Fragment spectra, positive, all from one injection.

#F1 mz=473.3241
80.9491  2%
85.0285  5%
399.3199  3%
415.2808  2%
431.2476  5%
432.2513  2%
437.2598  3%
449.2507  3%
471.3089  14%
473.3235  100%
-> Likely formula C27H46O5 ([M+Na]+, ion C27H46NaO5+). Observed at 6.2 min.

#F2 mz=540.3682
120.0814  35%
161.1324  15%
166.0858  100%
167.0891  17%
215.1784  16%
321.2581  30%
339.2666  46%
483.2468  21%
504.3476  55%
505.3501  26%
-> Tentatively Phe-DCA, CC(CCC(=O)NC(Cc1ccccc1)C(=O)O)C1CCC2C3CCC4CC(O)CCC4(C)C3CC(O)C12C (C33H49NO5, [M+H]+). Likely class: Steroids and steroid derivatives. Estimated probability 0.70. Observed at 6.4 min.
Candidates for C33H49NO5 [M+H]+, with the chance of each: 0.70 Phe-DCA, CC(CCC(=O)NC(Cc1ccccc1)C(=O)O)C1CCC2C3CCC4CC(O)CCC4(C)C3CC(O)C12C | 0.04 Phenylalanine conjugated chenodeoxycholic acid, CC(CCC(=O)NC(Cc1ccccc1)C(=O)O)C1CCC2C3C(O)CC4CC(O)CCC4(C)C3CCC12C | 0.26 not listed
Peaks: 504.3476 = C33H46NO3+ | 321.2581 = C24H33+ | 166.0858 = C9H12NO2+ | 161.1324 = C12H17+ | 120.0814 = C8H10N+

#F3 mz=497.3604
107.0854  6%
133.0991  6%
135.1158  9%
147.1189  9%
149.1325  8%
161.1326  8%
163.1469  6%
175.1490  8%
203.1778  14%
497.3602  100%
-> By mass alone: 161.1326 C12H17+, 149.1325 C11H17+, 107.0854 C8H11+. Observed at 6.5 min.

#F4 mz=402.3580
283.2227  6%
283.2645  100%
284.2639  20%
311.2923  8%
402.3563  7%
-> Best ion formula, uncertain: C23H48NO4+. Observed at 6.8 min.

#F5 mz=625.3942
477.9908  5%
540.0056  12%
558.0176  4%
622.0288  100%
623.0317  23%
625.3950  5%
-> Best ion formula, uncertain: C34H57O10+. This spectrum alone may not be enough to confirm it. Some main peaks are unassigned, so the spectrum may be mixed. Observed at 6.8 min.

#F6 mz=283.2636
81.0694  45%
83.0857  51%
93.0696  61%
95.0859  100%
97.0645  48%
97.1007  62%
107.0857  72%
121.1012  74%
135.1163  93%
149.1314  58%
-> Likely formula C18H34O2 ([M+H]+, ion C18H35O2+). Likely class: Fatty Acyls. Estimated probability 0.86. Observed at 7.2 min.
Peaks: 135.1163 = C10H15+ | 121.1012 = C9H13+ | 107.0857 = C8H11+ | 97.1007 = C7H13+ | 97.0645 = C6H9O+ | 95.0859 = C7H11+ | 93.0696 = C7H9+ | 83.0857 = C6H11+ | 81.0694 = C6H9+

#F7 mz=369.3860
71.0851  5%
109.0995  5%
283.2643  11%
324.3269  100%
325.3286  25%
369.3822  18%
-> [M+H]+ of C23H48N2O; probably Stearamidopropyl dimethylamine, CCCCCCCCCCCCCCCCCC(=O)NCCCN(C)C or a near isomer. Estimated probability 0.79. Observed at 7.3 min.
Candidates for C23H48N2O [M+H]+, with the chance of each: 0.79 Stearamidopropyl dimethylamine, CCCCCCCCCCCCCCCCCC(=O)NCCCN(C)C | 0.21 not listed
Peaks: 369.3822 = C23H49N2O+ (precursor) | 324.3269 = C21H42NO+ | 71.0851 = C5H11+

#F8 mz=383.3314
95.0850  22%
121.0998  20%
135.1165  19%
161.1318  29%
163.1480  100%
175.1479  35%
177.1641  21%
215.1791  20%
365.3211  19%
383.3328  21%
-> Likely formula C27H42O ([M+H]+, ion C27H43O+). Likely class: Steroids and steroid derivatives. Estimated probability 0.79. Observed at 7.4 min.
Peaks: 383.3328 = C27H43O+ (precursor) | 365.3211 = C27H41+ | 215.1791 = C16H23+ | 177.1641 = C13H21+ | 175.1479 = C13H19+ | 163.1480 = C12H19+ | 161.1318 = C12H17+ | 135.1165 = C10H15+ | 95.0850 = C7H11+

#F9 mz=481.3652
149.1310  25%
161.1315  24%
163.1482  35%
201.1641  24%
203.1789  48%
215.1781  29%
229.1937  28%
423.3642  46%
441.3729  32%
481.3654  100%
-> Likely formula C30H50O3 ([M+Na]+, ion C30H50NaO3+). Estimated probability 0.86. Observed at 7.4 min.
Peaks: 481.3654 = C30H50NaO3+ (precursor) | 441.3729 = C30H49O2+ | 203.1789 = C15H23+ | 201.1641 = C15H21+ | 163.1482 = C12H19+

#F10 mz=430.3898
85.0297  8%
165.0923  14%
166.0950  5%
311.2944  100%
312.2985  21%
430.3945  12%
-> Composition C25H52NO4+; not identified further. A better scan would help confirm this. Estimated probability 0.94. Observed at 7.5 min.
Peaks: 311.2944 = C20H39O2+

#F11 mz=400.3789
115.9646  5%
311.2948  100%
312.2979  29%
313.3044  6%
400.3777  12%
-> Best ion formula, uncertain: C24H50NO3+. Estimated probability 0.90. Observed at 7.6 min.
Candidates for C24H50NO3 [M]+, with the chance of each: 0.42 2-hydroxyethyl-dimethyl-(2-octadecanoyloxyethyl)azanium, CCCCCCCCCCCCCCCCCC(=O)OCC[N+](C)(C)CCO | 0.58 not listed
Peaks: 400.3777 = C24H50NO3+ (precursor) | 311.2948 = C20H39O2+

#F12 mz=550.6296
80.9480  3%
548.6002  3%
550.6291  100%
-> Likely inorganic or metal-containing ion. Estimated probability 0.80. Observed at 8.4 min.

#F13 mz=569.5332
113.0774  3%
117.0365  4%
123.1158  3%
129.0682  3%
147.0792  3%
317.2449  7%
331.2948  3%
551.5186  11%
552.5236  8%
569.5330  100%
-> Likely inorganic or metal-containing ion. A better scan would help confirm this. Estimated probability 0.78. Observed at 8.4 min.

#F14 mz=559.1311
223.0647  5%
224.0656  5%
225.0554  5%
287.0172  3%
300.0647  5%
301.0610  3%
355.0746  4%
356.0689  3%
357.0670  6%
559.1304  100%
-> Likely siloxane background ion. A better scan would help confirm this. Estimated probability 0.93. Observed at 8.5 min.

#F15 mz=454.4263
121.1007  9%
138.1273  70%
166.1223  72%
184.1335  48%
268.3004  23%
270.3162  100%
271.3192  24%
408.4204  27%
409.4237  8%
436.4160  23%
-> [M+H]+ of C28H55NO3; a weak lead is 10-(octadecylamino)-10-oxodecanoic acid, CCCCCCCCCCCCCCCCCCNC(=O)CCCCCCCCC(=O)O or something close to it. Likely class: Fatty Acyls. Estimated probability 0.69. Observed at 9.3 min.
Candidates for C28H55NO3 [M+H]+, with the chance of each: 0.69 10-(octadecylamino)-10-oxodecanoic acid, CCCCCCCCCCCCCCCCCCNC(=O)CCCCCCCCC(=O)O | 0.31 not listed
Peaks: 436.4160 = C28H54NO2+ | 408.4204 = C27H54NO+ | 270.3162 = C18H40N+ | 268.3004 = C18H38N+ | 184.1335 = C10H18NO2+ | 166.1223 = C10H16NO+ | 138.1273 = C9H16N+ | 121.1007 = C9H13+

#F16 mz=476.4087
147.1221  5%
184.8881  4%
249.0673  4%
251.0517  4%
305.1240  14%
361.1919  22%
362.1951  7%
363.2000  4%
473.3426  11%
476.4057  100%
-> Composition C28H55NNaO3+; not identified further. This ion alone may not settle the call. Observed at 9.3 min.

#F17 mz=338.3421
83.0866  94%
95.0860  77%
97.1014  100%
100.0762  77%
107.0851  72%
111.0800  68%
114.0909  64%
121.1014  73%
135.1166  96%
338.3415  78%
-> Likely formula C22H43NO ([M+H]+, ion C22H44NO+). Likely class: Fatty Acyls. Estimated probability 0.96. Observed at 9.3 min.
Peaks: 338.3415 = C22H44NO+ (precursor) | 135.1166 = C10H15+ | 121.1014 = C9H13+ | 114.0909 = C6H12NO+ | 111.0800 = C7H11O+ | 107.0851 = C8H11+ | 100.0762 = C5H10NO+ | 97.1014 = C7H13+ | 95.0860 = C7H11+

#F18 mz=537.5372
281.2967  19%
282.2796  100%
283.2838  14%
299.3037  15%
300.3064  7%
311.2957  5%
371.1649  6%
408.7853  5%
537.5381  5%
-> [M+H]+ of C34H68N2O2; a weak lead is N-[2-(hexadecanoylamino)ethyl]hexadecanamide, CCCCCCCCCCCCCCCC(=O)NCCNC(=O)CCCCCCCCCCCCCCC or something close to it. A better scan would help confirm this. Estimated probability 0.68. Observed at 9.4 min.
Candidates for C34H68N2O2 [M+H]+, with the chance of each: 0.68 N-[2-(hexadecanoylamino)ethyl]hexadecanamide, CCCCCCCCCCCCCCCC(=O)NCCNC(=O)CCCCCCCCCCCCCCC | 0.32 not listed
Peaks: 537.5381 = C34H69N2O2+ (precursor) | 311.2957 = C20H39O2+ | 282.2796 = C18H36NO+

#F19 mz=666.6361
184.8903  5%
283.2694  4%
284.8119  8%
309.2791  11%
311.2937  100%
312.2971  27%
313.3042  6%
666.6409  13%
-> Likely siloxane background ion. A better scan would help confirm this. Estimated probability 0.93. Observed at 9.4 min.

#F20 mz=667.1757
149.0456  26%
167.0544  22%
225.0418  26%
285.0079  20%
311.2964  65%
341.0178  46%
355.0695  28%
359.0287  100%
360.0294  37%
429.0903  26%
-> Likely siloxane background ion. Estimated probability 0.95. Observed at 9.5 min.

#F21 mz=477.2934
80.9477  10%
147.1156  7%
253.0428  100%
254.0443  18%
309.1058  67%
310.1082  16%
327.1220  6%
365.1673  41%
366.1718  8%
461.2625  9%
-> Formula candidates: C24H42N2NaO6+, score 0.25. Observed at 9.8 min.

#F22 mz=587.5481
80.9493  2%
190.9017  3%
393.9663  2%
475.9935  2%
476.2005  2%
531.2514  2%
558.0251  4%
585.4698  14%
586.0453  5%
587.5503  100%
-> Composition C36H72N2NaO2+; not identified further. This ion alone may not settle the call. Observed at 9.9 min.

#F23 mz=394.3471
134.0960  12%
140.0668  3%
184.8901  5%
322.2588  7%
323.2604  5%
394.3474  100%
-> Tentatively DODPA, CC(C)(C)CC(C)(C)c1ccc(Nc2ccc(C(C)(C)CC(C)(C)C)cc2)cc1 (C28H43N, [M+H]+). Likely class: Benzene and substituted derivatives. Estimated probability 0.56. Observed at 9.9 min.
Candidates for C28H43N [M+H]+, with the chance of each: 0.56 DODPA, CC(C)(C)CC(C)(C)c1ccc(Nc2ccc(C(C)(C)CC(C)(C)C)cc2)cc1 | 0.03 CCC(C)(C)C(C)(C)c1ccc(Nc2ccc(C(C)(C)C(C)(C)CC)cc2)cc1 | 0.41 not listed
Peaks: 394.3474 = C28H44N+ (precursor) | 323.2604 = C23H33N+• | 134.0960 = C9H12N+

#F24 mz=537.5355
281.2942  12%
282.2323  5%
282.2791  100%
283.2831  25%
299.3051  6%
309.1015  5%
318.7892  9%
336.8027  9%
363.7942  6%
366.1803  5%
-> [M+H]+ of C34H68N2O2; a weak lead is N-[2-(hexadecanoylamino)ethyl]hexadecanamide, CCCCCCCCCCCCCCCC(=O)NCCNC(=O)CCCCCCCCCCCCCCC or something close to it. Likely class: Fatty Acyls. Estimated probability 0.63. Observed at 9.9 min.
Candidates for C34H68N2O2 [M+H]+, with the chance of each: 0.63 N-[2-(hexadecanoylamino)ethyl]hexadecanamide, CCCCCCCCCCCCCCCC(=O)NCCNC(=O)CCCCCCCCCCCCCCC | 0.37 not listed
Peaks: 299.3051 = C18H39N2O+ | 282.2791 = C18H36NO+ | 281.2942 = C18H37N2+

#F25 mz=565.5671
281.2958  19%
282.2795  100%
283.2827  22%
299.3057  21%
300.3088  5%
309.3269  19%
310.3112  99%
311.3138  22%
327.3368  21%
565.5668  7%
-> [M+H]+ of C36H72N2O2; probably N-[2-(hexadecanoylamino)ethyl]octadecanamide, CCCCCCCCCCCCCCCCCC(=O)NCCNC(=O)CCCCCCCCCCCCCCC or a near isomer. Likely class: Fatty Acyls. Estimated probability 0.73. Observed at 10.0 min.
Candidates for C36H72N2O2 [M+H]+, with the chance of each: 0.73 N-[2-(hexadecanoylamino)ethyl]octadecanamide, CCCCCCCCCCCCCCCCCC(=O)NCCNC(=O)CCCCCCCCCCCCCCC | 0.27 not listed
Peaks: 565.5668 = C36H73N2O2+ (precursor) | 327.3368 = C20H43N2O+ | 310.3112 = C20H40NO+ | 309.3269 = C20H41N2+ | 299.3057 = C18H39N2O+ | 282.2795 = C18H36NO+ | 281.2958 = C18H37N2+

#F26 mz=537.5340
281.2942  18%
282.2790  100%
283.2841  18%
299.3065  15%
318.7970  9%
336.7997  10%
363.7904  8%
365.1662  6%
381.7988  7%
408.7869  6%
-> [M+H]+ of C34H68N2O2; a weak lead is N-[2-(hexadecanoylamino)ethyl]hexadecanamide, CCCCCCCCCCCCCCCC(=O)NCCNC(=O)CCCCCCCCCCCCCCC or something close to it. Likely class: Fatty Acyls. Estimated probability 0.65. Observed at 10.4 min.
Candidates for C34H68N2O2 [M+H]+, with the chance of each: 0.65 N-[2-(hexadecanoylamino)ethyl]hexadecanamide, CCCCCCCCCCCCCCCC(=O)NCCNC(=O)CCCCCCCCCCCCCCC | 0.35 not listed
Peaks: 299.3065 = C18H39N2O+ | 282.2790 = C18H36NO+ | 281.2942 = C18H37N2+

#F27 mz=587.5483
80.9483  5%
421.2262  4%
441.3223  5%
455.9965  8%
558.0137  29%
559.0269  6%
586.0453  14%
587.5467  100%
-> Composition C36H72N2NaO2+; not identified further. This ion alone may not settle the call. Observed at 10.4 min.

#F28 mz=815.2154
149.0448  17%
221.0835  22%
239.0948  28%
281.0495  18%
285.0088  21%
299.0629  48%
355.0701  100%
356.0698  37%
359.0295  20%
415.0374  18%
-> By mass alone: 149.0448 C5H9O5+. Observed at 10.5 min.

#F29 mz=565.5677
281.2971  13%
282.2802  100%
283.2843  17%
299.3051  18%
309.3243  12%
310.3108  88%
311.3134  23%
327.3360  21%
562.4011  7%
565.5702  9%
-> Best ion formula, uncertain: C36H73N2O2+. This spectrum alone may not be enough to confirm it. Estimated probability 0.83. Observed at 10.5 min.
Candidates for C36H72N2O2 [M+H]+, with the chance of each: 0.11 N-[2-(hexadecanoylamino)ethyl]octadecanamide, CCCCCCCCCCCCCCCCCC(=O)NCCNC(=O)CCCCCCCCCCCCCCC | 0.05 CCCCCCCCCCCCCCCC(=O)NCCN(CC)C(=O)CCCCCCCCCCCCCCC (in silico) | 0.84 not listed
Peaks: 565.5702 = C36H73N2O2+ (precursor) | 327.3360 = C20H43N2O+ | 310.3108 = C20H40NO+ | 299.3051 = C18H39N2O+ | 282.2802 = C18H36NO+

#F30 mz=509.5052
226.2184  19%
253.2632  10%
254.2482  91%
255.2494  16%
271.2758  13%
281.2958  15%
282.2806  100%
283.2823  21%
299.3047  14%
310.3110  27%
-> Composition C32H65N2O2+; not identified further. Observed at 10.7 min.

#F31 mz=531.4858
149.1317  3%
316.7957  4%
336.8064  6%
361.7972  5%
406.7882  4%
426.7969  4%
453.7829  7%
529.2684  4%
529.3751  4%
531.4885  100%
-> Composition C32H64N2NaO2+; not identified further. This ion alone may not settle the call. Observed at 10.7 min.

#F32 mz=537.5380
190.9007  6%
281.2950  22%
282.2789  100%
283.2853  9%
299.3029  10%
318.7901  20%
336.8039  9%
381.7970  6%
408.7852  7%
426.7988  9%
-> [M+H]+ of C34H68N2O2; a weak lead is N-[2-(hexadecanoylamino)ethyl]hexadecanamide, CCCCCCCCCCCCCCCC(=O)NCCNC(=O)CCCCCCCCCCCCCCC or something close to it. A better scan would help confirm this. Estimated probability 0.52. Observed at 11.0 min.
Candidates for C34H68N2O2 [M+H]+, with the chance of each: 0.52 N-[2-(hexadecanoylamino)ethyl]hexadecanamide, CCCCCCCCCCCCCCCC(=O)NCCNC(=O)CCCCCCCCCCCCCCC | 0.48 not listed
Peaks: 282.2789 = C18H36NO+ | 281.2950 = C18H37N2+

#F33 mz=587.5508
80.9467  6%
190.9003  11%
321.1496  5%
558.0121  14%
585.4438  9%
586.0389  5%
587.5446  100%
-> Likely inorganic or metal-containing ion. A better scan would help confirm this. Estimated probability 0.78. Observed at 11.1 min.

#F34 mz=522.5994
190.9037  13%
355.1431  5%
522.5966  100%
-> Best ion formula, uncertain: C36H76N+. A better scan would help confirm this. Observed at 11.3 min.

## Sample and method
Organism or sample type: Acinonyx jubatus
MS platform: maXis
Treatment: beef-only diet
Material: feces
Method: C18 UHPLC, maXis Q-TOF, positive mode
Extract: 50% methanol
Title: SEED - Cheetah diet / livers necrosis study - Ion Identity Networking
